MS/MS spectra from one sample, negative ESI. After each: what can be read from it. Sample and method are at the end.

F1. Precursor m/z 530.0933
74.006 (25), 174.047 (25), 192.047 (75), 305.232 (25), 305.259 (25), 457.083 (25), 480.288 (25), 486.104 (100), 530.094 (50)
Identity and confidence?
Precursor loses CO2 to 486.104. Tentative formulas, best first: C21H24NO13S- 0.21. It comes off at 2.6 min.

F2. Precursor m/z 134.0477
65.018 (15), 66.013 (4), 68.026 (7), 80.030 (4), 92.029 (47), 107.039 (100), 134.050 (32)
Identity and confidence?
The ion is C5H4N5-. This scan alone may not settle the call. Some main peaks are unassigned, so the spectrum may be mixed. It comes off at 2.6 min.

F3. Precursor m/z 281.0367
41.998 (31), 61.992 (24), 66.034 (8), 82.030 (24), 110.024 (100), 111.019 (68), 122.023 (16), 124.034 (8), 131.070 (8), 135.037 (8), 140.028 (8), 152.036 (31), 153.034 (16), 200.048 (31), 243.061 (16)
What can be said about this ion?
Fragments with one fitting formula: 82.030 C4H4NO-. Tentative formulas, best first: C8H14N2O5PS- 0.31. It comes off at 2.6 min.

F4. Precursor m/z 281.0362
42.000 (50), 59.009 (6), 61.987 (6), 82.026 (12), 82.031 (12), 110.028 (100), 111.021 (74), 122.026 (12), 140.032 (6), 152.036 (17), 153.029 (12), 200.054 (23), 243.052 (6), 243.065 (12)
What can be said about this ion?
Fragments with one fitting formula: 82.031 C4H4NO-. Tentative formulas, best first: C8H14N2O5PS- 0.19. It comes off at 2.6 min.

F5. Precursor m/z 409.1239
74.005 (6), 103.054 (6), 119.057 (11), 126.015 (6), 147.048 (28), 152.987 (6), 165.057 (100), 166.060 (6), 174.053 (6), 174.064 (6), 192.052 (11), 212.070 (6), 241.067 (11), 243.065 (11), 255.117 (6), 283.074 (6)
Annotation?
Unknown. It comes off at 2.6 min.

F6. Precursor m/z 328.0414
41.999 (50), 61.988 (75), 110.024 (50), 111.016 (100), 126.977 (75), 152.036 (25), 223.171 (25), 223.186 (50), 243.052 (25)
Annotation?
The ion is C23H6NO2-. May be an in-source fragment. Some main peaks are unassigned, so the spectrum may be mixed. It comes off at 2.6 min.

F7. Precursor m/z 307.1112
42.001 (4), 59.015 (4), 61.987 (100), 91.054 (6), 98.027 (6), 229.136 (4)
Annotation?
Ion formula probably C15H19N2O3S-. This scan alone may not settle the call. It comes off at 2.6 min.
Peak formulas, by exact mass: 91.054 C7H7-

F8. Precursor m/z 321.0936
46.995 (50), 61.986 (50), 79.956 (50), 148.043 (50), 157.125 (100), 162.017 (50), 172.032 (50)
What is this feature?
The ion is C12H21N2O4S2-. Likely class: Carboxylic acids and derivatives. This scan alone may not settle the call. It comes off at 2.6 min.
Peak formulas, by exact mass: 148.043 C5H10NO2S- (loss of C7H11NO2S) | 46.995 CH3S-

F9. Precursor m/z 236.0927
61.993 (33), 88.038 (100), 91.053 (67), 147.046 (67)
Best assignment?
The ion is C12H14NO4-. Some main peaks are unassigned, so the spectrum may be mixed. It comes off at 2.7 min.

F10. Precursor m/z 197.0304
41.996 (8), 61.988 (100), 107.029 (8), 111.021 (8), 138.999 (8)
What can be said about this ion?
Tentative formulas, best first: C6H5N4O4- 0.12. It comes off at 2.7 min.

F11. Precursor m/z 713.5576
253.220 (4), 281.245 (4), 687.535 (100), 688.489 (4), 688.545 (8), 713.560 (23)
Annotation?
Ion formula probably C40H78N2O6P-. This ion alone may not settle the call. Some main peaks are unassigned, so the spectrum may be mixed. The spectrum may be mixed. It comes off at 2.7 min.

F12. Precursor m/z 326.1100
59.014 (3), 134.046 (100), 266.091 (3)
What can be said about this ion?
[M+CH3COO]- of C10H13N5O4, probably Adenosine, Nc1ncnc2c1ncn2C1OC(CO)C(O)C1O. Likely class: Purine nucleosides. It comes off at 2.7 min.
Structure candidates for C10H13N5O4 [M+CH3COO]-, most likely first: Adenosine, Nc1ncnc2c1ncn2C1OC(CO)C(O)C1O 72% | something else 28%

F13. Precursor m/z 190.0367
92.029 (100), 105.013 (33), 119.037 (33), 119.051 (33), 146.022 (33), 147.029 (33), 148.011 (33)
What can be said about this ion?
Ion formula probably C7H4N5O2-. This scan alone may not settle the call. Some main peaks are unassigned, so the spectrum may be mixed. It comes off at 2.7 min.

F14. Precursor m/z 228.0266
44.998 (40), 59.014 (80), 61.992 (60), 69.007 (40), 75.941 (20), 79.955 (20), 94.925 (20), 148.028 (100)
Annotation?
Fragments with one fitting formula: 59.014 C2H3O2-. Tentative formulas, best first: C5H11NO7P- 0.12. It comes off at 2.7 min.

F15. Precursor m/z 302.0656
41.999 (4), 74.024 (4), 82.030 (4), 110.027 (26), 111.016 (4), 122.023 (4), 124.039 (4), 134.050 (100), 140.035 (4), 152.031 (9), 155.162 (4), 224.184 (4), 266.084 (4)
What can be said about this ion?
[M+Cl]- of C10H13N5O4; a weak lead is Adenosine, Nc1ncnc2c1ncn2C1OC(CO)C(O)C1O or something close to it. This ion alone may not settle the call. It comes off at 2.7 min.
Peak formulas, by exact mass: 82.030 C4H4NO- | 74.024 C2H4NO2- | 41.999 CNO-

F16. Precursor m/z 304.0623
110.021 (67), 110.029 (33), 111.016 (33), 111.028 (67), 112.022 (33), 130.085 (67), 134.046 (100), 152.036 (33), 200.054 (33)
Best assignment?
Ion formula probably C10H13ClN5O4-. The selected precursor is its M+2 isotope peak. It comes off at 2.7 min.

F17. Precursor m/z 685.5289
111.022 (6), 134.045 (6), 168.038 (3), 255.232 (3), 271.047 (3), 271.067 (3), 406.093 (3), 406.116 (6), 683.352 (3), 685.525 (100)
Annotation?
Ion formula probably C38H74N2O6P-. This scan alone may not settle the call. It comes off at 2.7 min.

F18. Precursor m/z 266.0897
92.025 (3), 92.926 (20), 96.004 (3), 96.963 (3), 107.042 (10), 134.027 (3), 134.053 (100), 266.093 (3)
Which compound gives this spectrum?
The ion is C10H12N5O4-. This scan alone may not settle the call. Some main peaks are unassigned, so the spectrum may be mixed. It comes off at 2.7 min.

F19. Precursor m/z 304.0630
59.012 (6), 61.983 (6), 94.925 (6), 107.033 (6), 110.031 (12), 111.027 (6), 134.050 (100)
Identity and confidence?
[M+Cl]- of C10H13N5O4, probably Adenosine, Nc1ncnc2c1ncn2C1OC(CO)C(O)C1O. The selected precursor is its M+2 isotope peak. It comes off at 2.7 min.

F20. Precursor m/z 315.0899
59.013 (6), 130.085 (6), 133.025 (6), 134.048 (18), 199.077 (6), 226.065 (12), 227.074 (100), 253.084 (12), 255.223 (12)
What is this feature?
Ion formula probably C17H15O6-. This scan alone may not settle the call. Some main peaks are unassigned, so the spectrum may be mixed. It comes off at 2.7 min.

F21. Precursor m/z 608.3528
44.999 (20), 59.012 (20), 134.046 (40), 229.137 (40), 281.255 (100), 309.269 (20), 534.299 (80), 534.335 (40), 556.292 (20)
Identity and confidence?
Ion formula probably C29H55NO10P-. This scan alone may not settle the call. It comes off at 2.7 min.

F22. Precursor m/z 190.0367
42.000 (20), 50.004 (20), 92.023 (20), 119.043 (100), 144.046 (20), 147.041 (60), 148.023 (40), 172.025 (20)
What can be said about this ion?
Ion formula probably C7H4N5O2-. This scan alone may not settle the call. Some main peaks are unassigned, so the spectrum may be mixed. It comes off at 2.7 min.

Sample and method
Sample origin: Homo sapiens
Mass spectrometer: ABI Sciex 6600 TripleTOF
Study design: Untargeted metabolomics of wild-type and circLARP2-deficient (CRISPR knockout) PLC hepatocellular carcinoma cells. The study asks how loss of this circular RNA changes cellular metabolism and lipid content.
Genotype: circLARP2 knockout
Strain: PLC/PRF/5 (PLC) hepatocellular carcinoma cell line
Material: Cultured cells
Sample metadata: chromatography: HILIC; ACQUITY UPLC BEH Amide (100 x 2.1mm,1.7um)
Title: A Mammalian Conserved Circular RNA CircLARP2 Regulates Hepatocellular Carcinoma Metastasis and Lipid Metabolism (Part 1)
